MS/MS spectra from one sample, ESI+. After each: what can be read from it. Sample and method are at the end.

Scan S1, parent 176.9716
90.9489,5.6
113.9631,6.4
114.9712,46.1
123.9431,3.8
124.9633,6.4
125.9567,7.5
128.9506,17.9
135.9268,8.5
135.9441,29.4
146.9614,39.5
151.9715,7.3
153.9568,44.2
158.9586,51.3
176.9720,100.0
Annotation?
Reads as inorganic or metal-containing ion. (p = 0.80). RT = 10.9 min

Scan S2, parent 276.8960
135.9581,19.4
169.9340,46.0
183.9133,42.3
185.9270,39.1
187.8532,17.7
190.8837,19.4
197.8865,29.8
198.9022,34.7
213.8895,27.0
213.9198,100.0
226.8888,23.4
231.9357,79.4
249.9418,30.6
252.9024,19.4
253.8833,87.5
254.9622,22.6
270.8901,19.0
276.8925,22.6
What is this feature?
Reads as inorganic or metal-containing ion. (p = 0.65). RT = 10.6 min

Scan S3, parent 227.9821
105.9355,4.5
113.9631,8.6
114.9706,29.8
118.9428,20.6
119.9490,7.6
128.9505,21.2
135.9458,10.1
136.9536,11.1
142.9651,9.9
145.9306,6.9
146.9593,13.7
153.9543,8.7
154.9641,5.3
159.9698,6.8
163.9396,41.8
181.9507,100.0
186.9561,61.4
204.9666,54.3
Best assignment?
Reads as inorganic or metal-containing ion. (p = 0.80). RT = 10.4 min

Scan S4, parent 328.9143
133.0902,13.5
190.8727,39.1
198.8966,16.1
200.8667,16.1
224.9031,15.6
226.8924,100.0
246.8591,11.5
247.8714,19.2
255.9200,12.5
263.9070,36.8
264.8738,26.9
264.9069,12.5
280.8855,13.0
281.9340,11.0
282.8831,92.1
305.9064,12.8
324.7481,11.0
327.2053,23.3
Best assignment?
Reads as inorganic or metal-containing ion. (p = 0.65). RT = 10.6 min

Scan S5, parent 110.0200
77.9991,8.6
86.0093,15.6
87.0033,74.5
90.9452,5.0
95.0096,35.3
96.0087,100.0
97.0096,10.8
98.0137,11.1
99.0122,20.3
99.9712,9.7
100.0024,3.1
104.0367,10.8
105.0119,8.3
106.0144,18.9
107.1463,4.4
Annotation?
Reads as magnesium adduct ion (MgC2H4N3O+). A better scan would help confirm this. (p = 0.90). RT = 10.4 min

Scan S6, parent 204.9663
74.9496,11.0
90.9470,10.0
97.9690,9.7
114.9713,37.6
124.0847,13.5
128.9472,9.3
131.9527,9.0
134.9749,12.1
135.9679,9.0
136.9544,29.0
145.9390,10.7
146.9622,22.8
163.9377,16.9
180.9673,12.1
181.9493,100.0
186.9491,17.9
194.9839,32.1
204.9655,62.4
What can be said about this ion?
Reads as inorganic or metal-containing ion. (p = 0.65). RT = 10.3 min

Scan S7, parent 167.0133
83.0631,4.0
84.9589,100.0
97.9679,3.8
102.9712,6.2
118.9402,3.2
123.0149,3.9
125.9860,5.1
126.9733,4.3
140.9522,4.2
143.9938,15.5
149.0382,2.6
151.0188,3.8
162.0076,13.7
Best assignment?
Reads as inorganic or metal-containing ion. (p = 0.80). RT = 10.5 min

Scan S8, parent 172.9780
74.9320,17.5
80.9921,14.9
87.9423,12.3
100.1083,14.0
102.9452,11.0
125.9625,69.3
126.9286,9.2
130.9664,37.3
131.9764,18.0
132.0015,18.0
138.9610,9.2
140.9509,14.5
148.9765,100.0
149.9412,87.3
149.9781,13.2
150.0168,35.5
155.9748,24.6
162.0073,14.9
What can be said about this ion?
Reads as inorganic or metal-containing ion. (p = 0.65). RT = 10.7 min

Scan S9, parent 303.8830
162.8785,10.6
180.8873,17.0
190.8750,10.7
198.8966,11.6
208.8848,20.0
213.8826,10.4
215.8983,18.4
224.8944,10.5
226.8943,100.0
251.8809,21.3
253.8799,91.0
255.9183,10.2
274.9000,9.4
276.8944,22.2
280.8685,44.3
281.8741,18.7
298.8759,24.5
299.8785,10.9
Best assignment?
Reads as inorganic or metal-containing ion. (p = 0.80). RT = 10.5 min

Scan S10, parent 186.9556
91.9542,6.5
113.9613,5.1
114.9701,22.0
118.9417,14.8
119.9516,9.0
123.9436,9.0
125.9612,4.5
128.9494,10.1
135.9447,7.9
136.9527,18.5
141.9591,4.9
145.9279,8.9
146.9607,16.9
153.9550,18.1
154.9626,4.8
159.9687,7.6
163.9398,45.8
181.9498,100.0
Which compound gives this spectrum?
Reads as inorganic or metal-containing ion. (p = 0.80). RT = 10.3 min

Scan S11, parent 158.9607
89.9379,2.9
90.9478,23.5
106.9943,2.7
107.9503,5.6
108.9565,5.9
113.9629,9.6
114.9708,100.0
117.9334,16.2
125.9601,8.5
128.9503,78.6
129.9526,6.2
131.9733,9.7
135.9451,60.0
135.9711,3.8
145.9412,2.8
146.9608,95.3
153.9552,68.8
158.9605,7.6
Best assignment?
Reads as inorganic or metal-containing ion. (p = 0.80). RT = 10.3 min

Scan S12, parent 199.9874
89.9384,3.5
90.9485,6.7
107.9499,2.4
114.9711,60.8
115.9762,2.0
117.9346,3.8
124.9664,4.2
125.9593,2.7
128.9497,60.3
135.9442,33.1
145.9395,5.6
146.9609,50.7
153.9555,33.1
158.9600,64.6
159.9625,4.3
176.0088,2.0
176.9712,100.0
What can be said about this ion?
Reads as inorganic or metal-containing ion. (p = 0.80). RT = 10.3 min

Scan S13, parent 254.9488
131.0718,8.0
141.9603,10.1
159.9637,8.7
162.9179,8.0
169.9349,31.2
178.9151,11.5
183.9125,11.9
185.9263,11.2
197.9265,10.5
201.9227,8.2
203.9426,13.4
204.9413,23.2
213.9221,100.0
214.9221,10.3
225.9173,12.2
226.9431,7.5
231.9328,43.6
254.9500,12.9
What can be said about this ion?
Reads as inorganic or metal-containing ion. (p = 0.80). RT = 10.4 min

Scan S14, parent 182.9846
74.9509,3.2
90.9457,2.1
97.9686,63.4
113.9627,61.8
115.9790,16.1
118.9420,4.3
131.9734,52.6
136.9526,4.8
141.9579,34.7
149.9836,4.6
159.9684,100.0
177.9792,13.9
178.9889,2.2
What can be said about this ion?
Reads as inorganic or metal-containing ion. (p = 0.80). RT = 10.7 min

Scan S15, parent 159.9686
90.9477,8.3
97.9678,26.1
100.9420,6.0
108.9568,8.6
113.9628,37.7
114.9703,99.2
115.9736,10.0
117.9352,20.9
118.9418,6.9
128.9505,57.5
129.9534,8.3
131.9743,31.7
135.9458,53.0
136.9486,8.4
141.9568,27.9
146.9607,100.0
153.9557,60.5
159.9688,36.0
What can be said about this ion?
Reads as inorganic or metal-containing ion. (p = 0.80). RT = 10.7 min

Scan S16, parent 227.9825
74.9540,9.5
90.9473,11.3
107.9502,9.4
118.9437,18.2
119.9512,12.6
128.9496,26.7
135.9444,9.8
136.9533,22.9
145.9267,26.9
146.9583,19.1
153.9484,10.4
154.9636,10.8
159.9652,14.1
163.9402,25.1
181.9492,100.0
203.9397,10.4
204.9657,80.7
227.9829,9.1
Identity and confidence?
Reads as inorganic or metal-containing ion. (p = 0.80). RT = 10.9 min

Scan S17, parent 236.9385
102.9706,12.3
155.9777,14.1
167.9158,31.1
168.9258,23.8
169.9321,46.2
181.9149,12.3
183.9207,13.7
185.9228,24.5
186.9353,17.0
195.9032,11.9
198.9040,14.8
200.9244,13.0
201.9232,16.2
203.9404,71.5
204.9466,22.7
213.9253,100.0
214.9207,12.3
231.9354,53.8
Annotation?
Reads as inorganic or metal-containing ion. (p = 0.80). RT = 10.6 min

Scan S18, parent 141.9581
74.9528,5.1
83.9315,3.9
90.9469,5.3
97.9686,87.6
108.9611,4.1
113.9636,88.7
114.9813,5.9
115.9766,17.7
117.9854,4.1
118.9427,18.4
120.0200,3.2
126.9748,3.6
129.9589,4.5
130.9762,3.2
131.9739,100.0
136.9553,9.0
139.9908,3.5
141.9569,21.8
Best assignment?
Reads as inorganic or metal-containing ion. (p = 0.80). RT = 10.7 min

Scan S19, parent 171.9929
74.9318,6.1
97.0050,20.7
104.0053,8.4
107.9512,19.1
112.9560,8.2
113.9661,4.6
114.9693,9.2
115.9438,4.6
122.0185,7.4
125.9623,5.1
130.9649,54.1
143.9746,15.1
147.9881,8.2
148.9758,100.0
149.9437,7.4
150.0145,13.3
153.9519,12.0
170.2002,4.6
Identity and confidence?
Reads as inorganic or metal-containing ion. (p = 0.65). RT = 10.5 min

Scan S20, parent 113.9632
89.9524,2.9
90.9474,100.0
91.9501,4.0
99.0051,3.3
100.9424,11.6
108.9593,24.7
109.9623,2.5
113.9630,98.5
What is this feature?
Reads as inorganic or metal-containing ion. (p = 0.80). RT = 10.9 min

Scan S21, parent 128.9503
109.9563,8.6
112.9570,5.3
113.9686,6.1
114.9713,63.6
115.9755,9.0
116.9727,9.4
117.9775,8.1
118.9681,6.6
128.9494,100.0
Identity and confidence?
Reads as inorganic or metal-containing ion. (p = 0.80). RT = 10.4 min

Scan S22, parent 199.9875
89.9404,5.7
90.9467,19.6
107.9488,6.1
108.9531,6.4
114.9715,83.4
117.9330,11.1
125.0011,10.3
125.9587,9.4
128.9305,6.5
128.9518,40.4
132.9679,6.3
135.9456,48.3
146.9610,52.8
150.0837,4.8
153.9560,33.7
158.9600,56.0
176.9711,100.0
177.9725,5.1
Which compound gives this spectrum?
Reads as inorganic or metal-containing ion. (p = 0.80). RT = 10.9 min

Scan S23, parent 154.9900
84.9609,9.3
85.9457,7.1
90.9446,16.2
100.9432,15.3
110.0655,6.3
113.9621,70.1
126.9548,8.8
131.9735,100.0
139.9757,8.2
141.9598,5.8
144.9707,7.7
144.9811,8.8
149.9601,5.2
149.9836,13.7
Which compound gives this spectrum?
Reads as inorganic or metal-containing ion. (p = 0.80). RT = 10.7 min

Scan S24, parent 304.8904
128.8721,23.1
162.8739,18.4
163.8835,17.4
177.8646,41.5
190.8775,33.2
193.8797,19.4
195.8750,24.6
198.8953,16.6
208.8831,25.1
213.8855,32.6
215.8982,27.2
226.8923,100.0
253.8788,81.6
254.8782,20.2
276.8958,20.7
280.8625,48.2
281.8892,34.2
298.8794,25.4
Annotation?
Reads as inorganic or metal-containing ion. (p = 0.65). RT = 10.7 min

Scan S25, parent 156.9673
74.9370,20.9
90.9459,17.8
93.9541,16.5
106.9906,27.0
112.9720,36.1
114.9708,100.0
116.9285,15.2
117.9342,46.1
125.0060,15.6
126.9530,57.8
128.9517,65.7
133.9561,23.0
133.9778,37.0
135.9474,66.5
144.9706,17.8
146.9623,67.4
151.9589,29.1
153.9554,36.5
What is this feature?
Reads as inorganic or metal-containing ion. A better scan would help confirm this. (p = 0.77). RT = 10.6 min

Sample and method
Organism: Homo sapiens
Mass spectrometer: maXis
Method: maXis QTOF LC-MS
Title: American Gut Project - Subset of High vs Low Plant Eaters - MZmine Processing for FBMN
